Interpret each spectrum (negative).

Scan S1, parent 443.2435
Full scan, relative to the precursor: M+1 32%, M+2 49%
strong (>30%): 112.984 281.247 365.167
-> The ion is C26H35O6-. This scan alone may not settle the call. Much of the strong signal is not assigned to this ion. RT 562 s.

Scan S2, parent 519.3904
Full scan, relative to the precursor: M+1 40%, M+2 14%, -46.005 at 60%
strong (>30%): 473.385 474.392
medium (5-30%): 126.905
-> Tentative composition C28H55O8-. RT 564 s.
Peak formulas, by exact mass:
  473.385 C27H53O6-

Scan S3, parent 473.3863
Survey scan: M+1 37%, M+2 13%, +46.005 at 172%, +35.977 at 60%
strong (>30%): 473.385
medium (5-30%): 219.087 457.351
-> Tentative composition C27H53O6-. Another ion of the same compound would help confirm this. RT 562 s.
Peak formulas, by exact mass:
  219.087 C9H15O6-
  473.385 C27H53O6- (precursor)

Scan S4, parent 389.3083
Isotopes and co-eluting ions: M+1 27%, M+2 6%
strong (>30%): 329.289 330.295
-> The ion is C25H41O3-. This scan alone may not settle the call. Much of the strong signal is not assigned to this ion. RT 555 s.

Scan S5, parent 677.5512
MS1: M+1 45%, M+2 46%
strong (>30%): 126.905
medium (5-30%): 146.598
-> Reads as inorganic or metal-containing ion. This scan alone may not settle the call. RT 568 s.

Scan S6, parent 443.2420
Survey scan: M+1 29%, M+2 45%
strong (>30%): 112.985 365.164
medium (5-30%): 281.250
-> Tentative composition C20H40ClO8-. Another ion of the same compound would help confirm this. Much of the strong signal is not assigned to this ion. RT 566 s.

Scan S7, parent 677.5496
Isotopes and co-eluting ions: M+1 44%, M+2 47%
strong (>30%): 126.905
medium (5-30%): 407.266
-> Reads as inorganic or metal-containing ion. This scan alone may not settle the call. RT 571 s.

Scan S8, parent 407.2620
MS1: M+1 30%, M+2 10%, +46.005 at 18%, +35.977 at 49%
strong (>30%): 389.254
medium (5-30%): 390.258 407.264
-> Tentative composition C24H39O3S-. This scan alone may not settle the call. RT 557 s.
Peak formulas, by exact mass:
  389.254 C24H37O2S-
  407.264 C24H39O3S- (precursor)

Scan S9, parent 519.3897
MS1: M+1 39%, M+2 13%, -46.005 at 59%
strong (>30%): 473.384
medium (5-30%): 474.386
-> Tentative composition C28H55O8-. RT 574 s.
Peak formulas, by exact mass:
  473.384 C27H53O6-

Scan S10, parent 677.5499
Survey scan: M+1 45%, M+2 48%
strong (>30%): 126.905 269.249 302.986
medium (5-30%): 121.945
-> Reads as inorganic or metal-containing ion. This scan alone may not settle the call. RT 558 s.

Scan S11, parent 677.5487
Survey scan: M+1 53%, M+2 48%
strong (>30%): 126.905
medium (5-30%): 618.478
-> Reads as inorganic or metal-containing ion. This scan alone may not settle the call. RT 575 s.

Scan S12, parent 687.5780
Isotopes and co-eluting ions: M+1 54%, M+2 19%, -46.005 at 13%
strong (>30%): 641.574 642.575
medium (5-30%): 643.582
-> Reads as inorganic or metal-containing ion. RT 566 s.

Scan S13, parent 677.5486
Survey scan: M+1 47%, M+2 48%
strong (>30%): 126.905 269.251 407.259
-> Reads as inorganic or metal-containing ion. This scan alone may not settle the call. RT 560 s.

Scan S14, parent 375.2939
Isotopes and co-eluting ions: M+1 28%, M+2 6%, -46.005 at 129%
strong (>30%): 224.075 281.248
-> Tentative composition C21H43O3S-. Another ion of the same compound would help confirm this. RT 555 s.
Peak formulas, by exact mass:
  281.248 C18H33O2-

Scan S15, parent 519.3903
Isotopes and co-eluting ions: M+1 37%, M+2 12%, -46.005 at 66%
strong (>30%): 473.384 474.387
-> Tentative composition C28H55O8-. RT 553 s.
Peak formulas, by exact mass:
  473.384 C27H53O6-

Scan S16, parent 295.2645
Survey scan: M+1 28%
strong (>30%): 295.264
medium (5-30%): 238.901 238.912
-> The ion is C19H35O2-. This scan alone may not settle the call. RT 573 s.

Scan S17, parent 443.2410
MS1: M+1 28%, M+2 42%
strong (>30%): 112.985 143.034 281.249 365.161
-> Tentative composition C20H40ClO8-. Another ion of the same compound would help confirm this. RT 564 s.

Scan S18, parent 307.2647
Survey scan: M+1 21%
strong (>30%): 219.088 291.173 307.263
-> Tentative composition C20H35O2-. This scan alone may not settle the call. RT 560 s.

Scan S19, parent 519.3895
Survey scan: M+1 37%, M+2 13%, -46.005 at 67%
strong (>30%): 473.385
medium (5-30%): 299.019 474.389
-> Tentative composition C28H55O8-. RT 559 s.
Peak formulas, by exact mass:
  473.385 C27H53O6-

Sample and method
Organism: Asparagopsis taxiformis
Instrument: Bruker timsTOF
Run details: time: Summer; material: gametophyte thalli; sampling year: 2021; sample source: sample
Project: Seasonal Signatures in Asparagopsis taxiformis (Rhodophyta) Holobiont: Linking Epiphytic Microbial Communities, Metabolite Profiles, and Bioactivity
